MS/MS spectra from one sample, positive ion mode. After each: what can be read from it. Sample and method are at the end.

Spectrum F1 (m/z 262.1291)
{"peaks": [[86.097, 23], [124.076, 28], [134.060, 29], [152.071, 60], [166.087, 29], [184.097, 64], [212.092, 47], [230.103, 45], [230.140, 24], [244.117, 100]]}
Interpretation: C11H20NO6+; most likely C11H19NO6 as [M+H]+. No structure assigned. Retention time: 67 s.
Peak formulas, by exact mass: m/z 230.103 C10H16NO5+; m/z 212.092 C10H14NO4+; m/z 184.097 C9H14NO3+; m/z 166.087 C9H12NO2+; m/z 152.071 C8H10NO2+; m/z 134.060 C8H8NO+; m/z 124.076 C7H10NO+; m/z 86.097 C5H12N+

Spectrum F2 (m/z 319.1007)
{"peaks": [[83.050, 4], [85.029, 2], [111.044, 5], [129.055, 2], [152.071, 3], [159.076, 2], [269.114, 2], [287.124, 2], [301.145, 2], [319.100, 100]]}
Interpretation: C11H20NaO9+; most likely C11H20O9 as [M+Na]+. No structure assigned. Retention time: 68 s.

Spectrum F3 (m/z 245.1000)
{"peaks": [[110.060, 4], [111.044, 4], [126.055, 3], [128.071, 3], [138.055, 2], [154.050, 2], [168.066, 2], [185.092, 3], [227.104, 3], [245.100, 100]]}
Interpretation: Fragments with one fitting formula: 168.066 C8H10NO3+, 138.055 C7H8NO2+, 128.071 C6H10NO2+, 126.055 C6H8NO2+, 110.060 C6H8NO+. Retention time: 68 s.

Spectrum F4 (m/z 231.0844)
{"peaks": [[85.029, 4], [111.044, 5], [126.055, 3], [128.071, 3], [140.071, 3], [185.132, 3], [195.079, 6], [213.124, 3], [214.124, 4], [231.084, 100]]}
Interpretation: Fragments with one fitting formula: 140.071 C7H10NO2+, 128.071 C6H10NO2+, 126.055 C6H8NO2+. Retention time: 71 s.

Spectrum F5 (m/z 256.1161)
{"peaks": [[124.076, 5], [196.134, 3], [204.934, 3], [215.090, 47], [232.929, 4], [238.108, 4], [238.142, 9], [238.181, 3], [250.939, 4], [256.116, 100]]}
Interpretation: Ion formula probably C10H19NNaO5+. This scan alone may not settle the call. Retention time: 77 s.
Peak formulas, by exact mass: m/z 256.116 C10H19NNaO5+ (precursor); m/z 215.090 C8H16NaO5+; m/z 124.076 C7H10NO+

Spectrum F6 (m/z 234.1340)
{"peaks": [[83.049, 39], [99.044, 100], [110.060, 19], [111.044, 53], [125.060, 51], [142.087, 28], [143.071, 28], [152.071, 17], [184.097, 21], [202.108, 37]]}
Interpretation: [M+H]+ of C10H19NO5; a weak lead is N-(4-hydroxy-2,5-dimethoxy-6-methyloxan-3-yl)acetamide, COC1OC(C)C(OC)C(O)C1NC(C)=O or something close to it. Likely class: Organooxygen compounds. Retention time: 83 s.
Peak formulas, by exact mass: m/z 202.108 C9H16NO4+; m/z 184.097 C9H14NO3+; m/z 152.071 C8H10NO2+; m/z 143.071 C7H11O3+; m/z 142.087 C7H12NO2+; m/z 125.060 C7H9O2+; m/z 111.044 C6H7O2+; m/z 110.060 C6H8NO+; m/z 99.044 C5H7O2+; m/z 83.049 C5H7O+

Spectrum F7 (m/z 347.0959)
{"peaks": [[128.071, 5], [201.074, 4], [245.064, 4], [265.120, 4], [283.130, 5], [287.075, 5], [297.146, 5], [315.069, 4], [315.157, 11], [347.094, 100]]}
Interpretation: Losses from the precursor: CH4O to 315.069, C2H4O2 to 287.075. Fragments with one fitting formula: 128.071 C6H10NO2+. Retention time: 88 s.

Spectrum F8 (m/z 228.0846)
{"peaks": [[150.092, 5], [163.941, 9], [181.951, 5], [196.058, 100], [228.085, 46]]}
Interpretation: C8H15NNaO5+; most likely C8H15NO5 as [M+Na]+. No structure assigned. Retention time: 90 s.
Peak formulas, by exact mass: m/z 228.085 C8H15NNaO5+ (precursor); m/z 196.058 C7H11NNaO4+

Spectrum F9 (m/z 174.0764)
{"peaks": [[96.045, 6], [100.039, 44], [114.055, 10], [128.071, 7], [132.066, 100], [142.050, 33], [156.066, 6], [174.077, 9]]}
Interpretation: C7H12NO4+; most likely C7H11NO4 as [M+H]+. No structure assigned. Retention time: 91 s.
Peak formulas, by exact mass: m/z 174.077 C7H12NO4+ (precursor); m/z 156.066 C7H10NO3+; m/z 142.050 C6H8NO3+; m/z 132.066 C5H10NO3+; m/z 128.071 C6H10NO2+; m/z 114.055 C5H8NO2+; m/z 100.039 C4H6NO2+; m/z 96.045 C5H6NO+

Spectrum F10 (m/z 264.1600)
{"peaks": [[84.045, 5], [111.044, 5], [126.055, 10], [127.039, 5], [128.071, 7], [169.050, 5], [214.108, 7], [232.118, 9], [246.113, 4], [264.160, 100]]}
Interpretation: Ion formula probably C15H22NO3+. Retention time: 92 s.
Peak formulas, by exact mass: m/z 264.160 C15H22NO3+ (precursor); m/z 128.071 C6H10NO2+; m/z 127.039 C6H7O3+; m/z 126.055 C6H8NO2+; m/z 111.044 C6H7O2+; m/z 84.045 C4H6NO+

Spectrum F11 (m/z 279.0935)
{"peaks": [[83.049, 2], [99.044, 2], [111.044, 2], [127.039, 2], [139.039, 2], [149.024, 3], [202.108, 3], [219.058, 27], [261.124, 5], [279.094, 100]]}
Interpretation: Ion formula probably C18H16OP+. Retention time: 92 s.

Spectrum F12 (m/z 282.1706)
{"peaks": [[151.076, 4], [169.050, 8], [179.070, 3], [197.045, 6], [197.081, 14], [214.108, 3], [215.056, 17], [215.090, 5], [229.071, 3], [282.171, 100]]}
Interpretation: Ion formula probably C15H24NO4+. Retention time: 93 s.
Peak formulas, by exact mass: m/z 282.171 C15H24NO4+ (precursor); m/z 214.108 C10H16NO4+; m/z 197.081 C10H13O4+; m/z 179.070 C10H11O3+; m/z 169.050 C8H9O4+; m/z 151.076 C9H11O2+

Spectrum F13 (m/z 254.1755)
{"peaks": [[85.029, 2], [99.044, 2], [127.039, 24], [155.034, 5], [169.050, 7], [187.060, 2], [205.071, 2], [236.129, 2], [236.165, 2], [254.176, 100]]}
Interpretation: Ion formula probably C14H24NO3+. Retention time: 94 s.
Peak formulas, by exact mass: m/z 254.176 C14H24NO3+ (precursor); m/z 236.165 C14H22NO2+; m/z 127.039 C6H7O3+; m/z 99.044 C5H7O2+; m/z 85.029 C4H5O2+

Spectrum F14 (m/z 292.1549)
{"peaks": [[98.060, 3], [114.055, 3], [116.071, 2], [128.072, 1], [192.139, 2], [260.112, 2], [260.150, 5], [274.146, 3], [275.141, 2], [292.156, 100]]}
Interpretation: Ion formula probably C16H22NO4+. Retention time: 94 s.
Peak formulas, by exact mass: m/z 292.156 C16H22NO4+ (precursor); m/z 192.139 C12H18NO+; m/z 128.072 C6H10NO2+; m/z 116.071 C5H10NO2+; m/z 114.055 C5H8NO2+; m/z 98.060 C5H8NO+

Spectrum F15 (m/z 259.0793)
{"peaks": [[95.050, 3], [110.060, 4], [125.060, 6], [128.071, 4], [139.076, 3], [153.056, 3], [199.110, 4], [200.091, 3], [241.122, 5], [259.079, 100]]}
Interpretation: Fragments with one fitting formula: 128.071 C6H10NO2+, 110.060 C6H8NO+, 95.050 C6H7O+. Retention time: 97 s.

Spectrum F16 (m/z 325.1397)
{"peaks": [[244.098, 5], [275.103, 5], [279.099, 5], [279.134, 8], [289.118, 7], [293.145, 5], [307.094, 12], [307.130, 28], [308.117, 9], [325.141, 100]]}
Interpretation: C15H21N2O6+; most likely C15H20N2O6 as [M+H]+. No structure assigned. Retention time: 104 s.
Peak formulas, by exact mass: m/z 325.141 C15H21N2O6+ (precursor); m/z 307.130 C15H19N2O5+; m/z 289.118 C15H17N2O4+; m/z 279.134 C14H19N2O4+; m/z 275.103 C14H15N2O4+; m/z 244.098 C14H14NO3+

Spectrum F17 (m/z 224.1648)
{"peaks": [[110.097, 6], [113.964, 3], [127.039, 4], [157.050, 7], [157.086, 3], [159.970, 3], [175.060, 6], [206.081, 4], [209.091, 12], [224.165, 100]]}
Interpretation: Ion formula probably C13H22NO2+. Possibly formed in the source. Retention time: 106 s.

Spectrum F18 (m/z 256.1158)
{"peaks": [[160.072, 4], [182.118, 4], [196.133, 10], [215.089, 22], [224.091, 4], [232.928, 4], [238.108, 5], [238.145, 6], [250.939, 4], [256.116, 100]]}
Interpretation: No confident match or formula. Retention time: 106 s.

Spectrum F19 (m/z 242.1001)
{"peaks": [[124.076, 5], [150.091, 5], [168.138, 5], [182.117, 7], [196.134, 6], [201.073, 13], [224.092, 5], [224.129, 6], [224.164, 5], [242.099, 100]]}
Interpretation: Ion formula probably C9H17NNaO5+. Retention time: 107 s.
Peak formulas, by exact mass: m/z 242.099 C9H17NNaO5+ (precursor); m/z 201.073 C7H14NaO5+; m/z 150.091 C9H12NO+; m/z 124.076 C7H10NO+

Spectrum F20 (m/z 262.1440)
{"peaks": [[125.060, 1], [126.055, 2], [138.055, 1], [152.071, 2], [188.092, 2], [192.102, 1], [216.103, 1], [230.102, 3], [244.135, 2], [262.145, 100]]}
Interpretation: The ion is C15H20NO3+. Retention time: 109 s.
Peak formulas, by exact mass: m/z 262.145 C15H20NO3+ (precursor); m/z 216.103 C13H14NO2+; m/z 192.102 C11H14NO2+; m/z 152.071 C8H10NO2+; m/z 138.055 C7H8NO2+; m/z 126.055 C6H8NO2+; m/z 125.060 C7H9O2+

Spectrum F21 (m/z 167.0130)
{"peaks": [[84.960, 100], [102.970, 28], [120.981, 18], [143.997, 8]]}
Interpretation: Reads as inorganic or metal-containing ion. Retention time: 109 s.

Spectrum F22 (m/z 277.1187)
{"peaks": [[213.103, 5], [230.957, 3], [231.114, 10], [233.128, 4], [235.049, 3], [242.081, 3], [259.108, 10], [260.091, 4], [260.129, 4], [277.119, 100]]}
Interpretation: C14H17N2O4+; most likely C14H16N2O4 as [M+H]+. No structure assigned. Retention time: 110 s.
Peak formulas, by exact mass: m/z 277.119 C14H17N2O4+ (precursor); m/z 260.091 C14H14NO4+; m/z 259.108 C14H15N2O3+; m/z 242.081 C14H12NO3+; m/z 231.114 C13H15N2O2+; m/z 213.103 C13H13N2O+

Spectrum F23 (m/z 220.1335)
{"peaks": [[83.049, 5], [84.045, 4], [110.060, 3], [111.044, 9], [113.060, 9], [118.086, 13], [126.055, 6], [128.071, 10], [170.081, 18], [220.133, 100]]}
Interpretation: C13H18NO2+; most likely C13H17NO2 as [M+H]+. No structure assigned. Retention time: 111 s.
Peak formulas, by exact mass: m/z 220.133 C13H18NO2+ (precursor); m/z 128.071 C6H10NO2+; m/z 126.055 C6H8NO2+; m/z 118.086 C5H12NO2+; m/z 113.060 C6H9O2+; m/z 111.044 C6H7O2+; m/z 110.060 C6H8NO+; m/z 84.045 C4H6NO+; m/z 83.049 C5H7O+

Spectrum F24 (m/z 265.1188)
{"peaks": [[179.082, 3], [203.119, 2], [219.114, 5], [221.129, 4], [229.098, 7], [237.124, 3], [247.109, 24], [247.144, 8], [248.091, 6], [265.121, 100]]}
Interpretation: Losses from the precursor: NH3 to 248.091, H2O to 247.109, 2 H2O to 229.098, CH2O2 to 219.114. Retention time: 115 s.

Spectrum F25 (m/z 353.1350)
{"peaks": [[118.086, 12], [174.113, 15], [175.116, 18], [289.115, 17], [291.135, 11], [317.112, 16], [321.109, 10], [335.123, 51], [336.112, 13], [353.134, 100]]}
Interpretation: Ion formula probably C16H21N2O7+. Retention time: 117 s.
Peak formulas, by exact mass: m/z 353.134 C16H21N2O7+ (precursor); m/z 335.123 C16H19N2O6+; m/z 321.109 C15H17N2O6+; m/z 291.135 C15H19N2O4+; m/z 289.115 C12H19NO7+•; m/z 174.113 C8H16NO3+; m/z 118.086 C5H12NO2+

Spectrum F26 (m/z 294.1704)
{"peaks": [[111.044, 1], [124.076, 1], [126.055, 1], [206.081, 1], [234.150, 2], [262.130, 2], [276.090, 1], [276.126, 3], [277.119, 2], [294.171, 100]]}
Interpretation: Ion formula probably C16H24NO4+. Retention time: 118 s.
Peak formulas, by exact mass: m/z 294.171 C16H24NO4+ (precursor); m/z 234.150 C14H20NO2+; m/z 206.081 C11H12NO3+; m/z 126.055 C6H8NO2+; m/z 124.076 C7H10NO+; m/z 111.044 C6H7O2+

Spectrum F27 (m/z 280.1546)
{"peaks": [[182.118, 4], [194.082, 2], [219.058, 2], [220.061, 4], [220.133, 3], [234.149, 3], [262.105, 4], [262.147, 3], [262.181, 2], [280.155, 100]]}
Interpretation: The ion is C15H22NO4+. Retention time: 119 s.
Peak formulas, by exact mass: m/z 280.155 C15H22NO4+ (precursor); m/z 234.149 C14H20NO2+; m/z 220.133 C13H18NO2+; m/z 194.082 C10H12NO3+; m/z 182.118 C10H16NO2+

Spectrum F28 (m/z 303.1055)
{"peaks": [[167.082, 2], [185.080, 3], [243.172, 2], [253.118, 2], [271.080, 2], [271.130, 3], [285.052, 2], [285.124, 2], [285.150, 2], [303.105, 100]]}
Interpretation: Ion formula probably C11H20NaO8+. This scan alone may not settle the call. Retention time: 119 s.

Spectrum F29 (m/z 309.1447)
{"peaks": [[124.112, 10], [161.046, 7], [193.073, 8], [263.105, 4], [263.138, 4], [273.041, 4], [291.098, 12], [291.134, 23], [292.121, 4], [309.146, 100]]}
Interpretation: Ion formula probably C15H21N2O5+. Retention time: 120 s.
Peak formulas, by exact mass: m/z 309.146 C15H21N2O5+ (precursor); m/z 291.134 C15H19N2O4+; m/z 124.112 C8H14N+

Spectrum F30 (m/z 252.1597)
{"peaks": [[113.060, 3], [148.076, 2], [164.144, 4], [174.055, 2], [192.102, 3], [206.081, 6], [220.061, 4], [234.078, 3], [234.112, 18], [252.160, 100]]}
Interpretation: Ion formula probably C14H22NO3+. Retention time: 122 s.

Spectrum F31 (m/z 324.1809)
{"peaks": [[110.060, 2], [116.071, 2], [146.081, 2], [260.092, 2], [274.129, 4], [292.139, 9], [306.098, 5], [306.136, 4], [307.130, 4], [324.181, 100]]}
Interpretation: Ion formula probably C17H26NO5+. This scan alone may not settle the call. Retention time: 123 s.

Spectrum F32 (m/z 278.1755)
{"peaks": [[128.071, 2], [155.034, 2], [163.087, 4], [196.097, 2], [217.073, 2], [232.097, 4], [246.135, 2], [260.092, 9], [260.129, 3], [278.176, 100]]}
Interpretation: Ion formula probably C16H24NO3+. This scan alone may not settle the call. Retention time: 127 s.

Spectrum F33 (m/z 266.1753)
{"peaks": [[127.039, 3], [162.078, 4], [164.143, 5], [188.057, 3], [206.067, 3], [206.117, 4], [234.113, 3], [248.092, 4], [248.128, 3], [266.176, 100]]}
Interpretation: Ion formula probably C15H24NO3+. Retention time: 130 s.

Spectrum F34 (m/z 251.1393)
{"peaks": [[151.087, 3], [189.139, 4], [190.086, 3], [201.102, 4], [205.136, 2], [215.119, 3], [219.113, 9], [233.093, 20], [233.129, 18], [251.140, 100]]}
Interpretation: The ion is C13H19N2O3+. Retention time: 133 s.
Peak formulas, by exact mass: m/z 251.140 C13H19N2O3+ (precursor); m/z 233.129 C13H17N2O2+; m/z 219.113 C12H15N2O2+; m/z 201.102 C12H13N2O+; m/z 190.086 C11H12NO2+; m/z 189.139 C12H17N2+; m/z 151.087 C8H11N2O+

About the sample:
Source given for the study: environmental samples
Instrument: Q Exactive
Study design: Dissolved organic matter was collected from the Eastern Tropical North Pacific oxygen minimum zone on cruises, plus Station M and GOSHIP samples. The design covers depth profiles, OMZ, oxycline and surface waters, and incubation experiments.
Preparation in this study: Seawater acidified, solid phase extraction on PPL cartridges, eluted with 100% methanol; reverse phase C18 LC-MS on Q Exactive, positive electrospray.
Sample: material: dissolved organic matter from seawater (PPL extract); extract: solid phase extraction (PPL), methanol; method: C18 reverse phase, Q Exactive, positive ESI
Dataset: Lab ETNP 2017 and 2018
Keywords: DOM, marine metabolomes
